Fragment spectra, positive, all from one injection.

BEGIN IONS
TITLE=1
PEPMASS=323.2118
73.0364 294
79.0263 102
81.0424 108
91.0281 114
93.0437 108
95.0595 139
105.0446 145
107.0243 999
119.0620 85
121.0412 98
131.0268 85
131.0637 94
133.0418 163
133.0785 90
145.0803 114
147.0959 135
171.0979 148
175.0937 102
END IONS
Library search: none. Candidate ion formulas, none certain: C21H27N2O+, score 0.14. By mass alone: 105.0446 C6H5N2+, 95.0595 C5H7N2+. It comes off at 4.7 min.

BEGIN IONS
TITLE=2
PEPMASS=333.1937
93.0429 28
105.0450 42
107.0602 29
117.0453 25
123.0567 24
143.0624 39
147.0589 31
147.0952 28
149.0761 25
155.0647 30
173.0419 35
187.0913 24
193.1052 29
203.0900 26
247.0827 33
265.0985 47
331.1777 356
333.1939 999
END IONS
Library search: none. Formula: undetermined. By mass alone: 107.0602 C6H7N2+, 105.0450 C6H5N2+. It comes off at 4.2 min.

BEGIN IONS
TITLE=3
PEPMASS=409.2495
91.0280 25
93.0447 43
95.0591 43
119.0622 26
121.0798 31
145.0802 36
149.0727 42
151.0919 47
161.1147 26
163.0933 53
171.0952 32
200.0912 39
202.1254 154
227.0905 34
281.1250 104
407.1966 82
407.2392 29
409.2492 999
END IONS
Ion formula probably C25H33N2O3+. This scan alone may not settle the call. It comes off at 4.3 min.

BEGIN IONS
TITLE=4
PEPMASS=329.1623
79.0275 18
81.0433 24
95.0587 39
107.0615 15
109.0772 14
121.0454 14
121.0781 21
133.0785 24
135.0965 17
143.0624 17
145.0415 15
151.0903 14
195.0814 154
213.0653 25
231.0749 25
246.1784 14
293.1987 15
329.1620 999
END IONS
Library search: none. Formula: undetermined. It comes off at 4.8 min.

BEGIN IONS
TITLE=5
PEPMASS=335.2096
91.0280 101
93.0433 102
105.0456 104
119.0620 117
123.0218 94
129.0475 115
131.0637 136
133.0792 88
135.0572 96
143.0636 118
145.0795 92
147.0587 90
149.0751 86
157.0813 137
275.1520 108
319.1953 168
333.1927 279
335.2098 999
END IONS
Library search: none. Formula: undetermined. It comes off at 4.4 min.

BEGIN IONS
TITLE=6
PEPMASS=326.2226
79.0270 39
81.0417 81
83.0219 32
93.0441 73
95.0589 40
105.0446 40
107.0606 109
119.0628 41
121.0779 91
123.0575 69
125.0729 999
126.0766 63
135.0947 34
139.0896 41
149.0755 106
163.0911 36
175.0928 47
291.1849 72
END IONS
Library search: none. Formula: undetermined. By mass alone: 107.0606 C6H7N2+, 93.0441 C5H5N2+. It comes off at 4.6 min.

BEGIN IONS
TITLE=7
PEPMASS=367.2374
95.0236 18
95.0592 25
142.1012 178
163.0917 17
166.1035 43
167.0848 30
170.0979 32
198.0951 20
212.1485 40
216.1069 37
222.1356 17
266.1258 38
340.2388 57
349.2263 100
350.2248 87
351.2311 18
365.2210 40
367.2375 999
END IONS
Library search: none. Formula: undetermined. Mass differences fit H2O to 349.2263. By mass alone: 95.0236 C4H3N2O+. It comes off at 4.3 min.

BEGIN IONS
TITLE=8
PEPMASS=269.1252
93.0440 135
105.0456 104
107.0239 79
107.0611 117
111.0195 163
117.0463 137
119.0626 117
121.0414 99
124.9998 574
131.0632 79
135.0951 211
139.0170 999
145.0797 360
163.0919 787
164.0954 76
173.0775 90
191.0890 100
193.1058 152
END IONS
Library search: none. Formula: undetermined. By mass alone: 93.0440 C5H5N2+. It comes off at 4.2 min.

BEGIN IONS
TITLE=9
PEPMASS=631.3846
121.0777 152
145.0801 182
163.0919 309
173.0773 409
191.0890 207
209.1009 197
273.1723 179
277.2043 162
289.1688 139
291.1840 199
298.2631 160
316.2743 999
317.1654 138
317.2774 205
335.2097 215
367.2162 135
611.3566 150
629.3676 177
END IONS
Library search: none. Formula: undetermined. It comes off at 4.5 min.

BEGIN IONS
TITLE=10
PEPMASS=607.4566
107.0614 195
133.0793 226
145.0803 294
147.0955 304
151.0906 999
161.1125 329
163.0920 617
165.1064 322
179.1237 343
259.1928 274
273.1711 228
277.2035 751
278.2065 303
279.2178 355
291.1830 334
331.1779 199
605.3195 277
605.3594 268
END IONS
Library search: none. Formula: undetermined. It comes off at 4.6 min.

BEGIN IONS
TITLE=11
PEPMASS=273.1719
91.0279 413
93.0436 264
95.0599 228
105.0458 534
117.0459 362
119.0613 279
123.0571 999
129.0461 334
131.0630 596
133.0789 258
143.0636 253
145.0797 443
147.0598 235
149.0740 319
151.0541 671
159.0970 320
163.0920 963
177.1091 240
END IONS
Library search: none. Formula: undetermined. By mass alone: 95.0599 C5H7N2+. It comes off at 4.3 min.

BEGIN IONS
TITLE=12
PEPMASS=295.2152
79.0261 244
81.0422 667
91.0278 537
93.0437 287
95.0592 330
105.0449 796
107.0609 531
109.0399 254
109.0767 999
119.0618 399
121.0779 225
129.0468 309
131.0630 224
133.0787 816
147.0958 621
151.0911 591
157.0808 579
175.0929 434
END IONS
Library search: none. Formula: undetermined. By mass alone: 109.0767 C6H9N2+, 107.0609 C6H7N2+, 105.0449 C6H5N2+. It comes off at 4.5 min.

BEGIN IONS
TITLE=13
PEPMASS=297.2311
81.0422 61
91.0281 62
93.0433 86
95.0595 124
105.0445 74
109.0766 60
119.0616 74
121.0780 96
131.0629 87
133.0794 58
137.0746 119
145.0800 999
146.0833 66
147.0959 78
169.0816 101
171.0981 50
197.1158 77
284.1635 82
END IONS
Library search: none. Formula: undetermined. By mass alone: 109.0766 C6H9N2+, 105.0445 C6H5N2+, 95.0595 C5H7N2+. It comes off at 4.4 min.

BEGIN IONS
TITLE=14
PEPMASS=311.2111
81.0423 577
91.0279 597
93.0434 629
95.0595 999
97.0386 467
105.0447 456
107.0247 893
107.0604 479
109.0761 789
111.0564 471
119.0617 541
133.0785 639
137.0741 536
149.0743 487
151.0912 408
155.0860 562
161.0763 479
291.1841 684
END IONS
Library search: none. Formula: undetermined. By mass alone: 155.0860 C12H11+, 109.0761 C6H9N2+, 107.0604 C6H7N2+, 105.0447 C6H5N2+. It comes off at 4.4 min.

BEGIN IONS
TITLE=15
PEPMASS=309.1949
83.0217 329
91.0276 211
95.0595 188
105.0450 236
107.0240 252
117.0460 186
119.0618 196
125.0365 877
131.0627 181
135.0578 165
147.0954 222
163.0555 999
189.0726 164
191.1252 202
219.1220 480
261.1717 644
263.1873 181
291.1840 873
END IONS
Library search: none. Formula: undetermined. Mass differences fit H2O to 291.1840. By mass alone: 105.0450 C6H5N2+, 95.0595 C5H7N2+. It comes off at 4.6 min.

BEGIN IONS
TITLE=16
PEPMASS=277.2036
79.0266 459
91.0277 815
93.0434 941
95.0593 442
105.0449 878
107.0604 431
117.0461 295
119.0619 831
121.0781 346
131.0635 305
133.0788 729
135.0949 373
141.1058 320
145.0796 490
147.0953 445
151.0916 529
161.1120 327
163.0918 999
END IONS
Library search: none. Formula: undetermined. By mass alone: 107.0604 C6H7N2+, 105.0449 C6H5N2+. It comes off at 4.5 min.

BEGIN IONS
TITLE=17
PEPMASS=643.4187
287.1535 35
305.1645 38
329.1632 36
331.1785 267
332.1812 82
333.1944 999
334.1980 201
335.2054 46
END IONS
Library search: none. Candidate ion formulas, none certain: C33H59N2O10+, score 0.16. It comes off at 4.3 min.

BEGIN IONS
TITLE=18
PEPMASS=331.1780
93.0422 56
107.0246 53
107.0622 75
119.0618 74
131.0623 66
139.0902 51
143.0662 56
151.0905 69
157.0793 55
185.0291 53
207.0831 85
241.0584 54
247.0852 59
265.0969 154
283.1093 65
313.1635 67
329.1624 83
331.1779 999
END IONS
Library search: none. Formula: undetermined. It comes off at 4.3 min.

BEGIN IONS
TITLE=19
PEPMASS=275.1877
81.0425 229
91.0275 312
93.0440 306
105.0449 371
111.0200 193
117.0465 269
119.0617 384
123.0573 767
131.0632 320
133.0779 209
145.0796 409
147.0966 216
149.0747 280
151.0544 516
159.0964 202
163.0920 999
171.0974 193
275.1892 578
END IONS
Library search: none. Formula: undetermined. By mass alone: 105.0449 C6H5N2+, 93.0440 C5H5N2+. It comes off at 4.3 min.

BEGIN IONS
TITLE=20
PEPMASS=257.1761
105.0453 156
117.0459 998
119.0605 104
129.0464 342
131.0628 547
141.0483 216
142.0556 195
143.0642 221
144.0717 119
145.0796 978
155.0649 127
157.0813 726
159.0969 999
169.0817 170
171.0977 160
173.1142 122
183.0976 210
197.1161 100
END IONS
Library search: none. Formula: undetermined. By mass alone: 119.0605 C7H7N2+. It comes off at 4.7 min.

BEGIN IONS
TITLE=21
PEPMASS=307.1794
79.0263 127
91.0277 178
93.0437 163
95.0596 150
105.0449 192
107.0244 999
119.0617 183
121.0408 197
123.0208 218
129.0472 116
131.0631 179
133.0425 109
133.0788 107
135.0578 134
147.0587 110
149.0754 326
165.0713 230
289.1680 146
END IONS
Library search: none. Formula: undetermined. Mass differences fit H2O to 289.1680. By mass alone: 105.0449 C6H5N2+, 95.0596 C5H7N2+. It comes off at 4.7 min.

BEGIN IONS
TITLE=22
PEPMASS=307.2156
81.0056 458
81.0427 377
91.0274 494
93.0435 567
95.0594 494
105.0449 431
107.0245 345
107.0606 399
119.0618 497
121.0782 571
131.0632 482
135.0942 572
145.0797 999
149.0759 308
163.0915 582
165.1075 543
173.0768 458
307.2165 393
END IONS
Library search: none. Formula: undetermined. By mass alone: 107.0606 C6H7N2+, 105.0449 C6H5N2+. It comes off at 4.8 min.

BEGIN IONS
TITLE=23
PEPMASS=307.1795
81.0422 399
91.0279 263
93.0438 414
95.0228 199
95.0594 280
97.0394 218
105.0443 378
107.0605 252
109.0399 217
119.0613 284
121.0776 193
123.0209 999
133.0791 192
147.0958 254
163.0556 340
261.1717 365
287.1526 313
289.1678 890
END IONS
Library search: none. Formula: undetermined. Mass differences fit H2O to 289.1678. By mass alone: 109.0399 C5H5N2O+, 107.0605 C6H7N2+, 105.0443 C6H5N2+, 97.0394 C4H5N2O+. It comes off at 4.3 min.

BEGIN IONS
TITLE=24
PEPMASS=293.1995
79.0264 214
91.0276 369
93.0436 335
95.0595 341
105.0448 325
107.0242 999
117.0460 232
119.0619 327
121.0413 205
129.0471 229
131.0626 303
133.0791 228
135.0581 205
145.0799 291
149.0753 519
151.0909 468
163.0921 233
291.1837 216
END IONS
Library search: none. Formula: undetermined. By mass alone: 105.0448 C6H5N2+, 95.0595 C5H7N2+. It comes off at 4.4 min.

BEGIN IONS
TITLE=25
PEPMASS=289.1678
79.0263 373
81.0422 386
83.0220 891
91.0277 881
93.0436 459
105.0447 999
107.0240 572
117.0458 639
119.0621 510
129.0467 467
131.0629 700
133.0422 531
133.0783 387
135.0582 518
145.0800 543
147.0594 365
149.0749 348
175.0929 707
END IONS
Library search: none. Formula: undetermined. By mass alone: 105.0447 C6H5N2+. It comes off at 4.8 min.

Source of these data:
Species: Cantharellus cascadensis
MS platform: impact HD
Study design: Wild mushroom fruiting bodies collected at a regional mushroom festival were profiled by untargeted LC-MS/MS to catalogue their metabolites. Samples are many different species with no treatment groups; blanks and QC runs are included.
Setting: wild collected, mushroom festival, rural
Material: mushroom fruiting body tissue
Extract: methanol
Data set: Mount Pisgah Mushrooms 2019 Samples
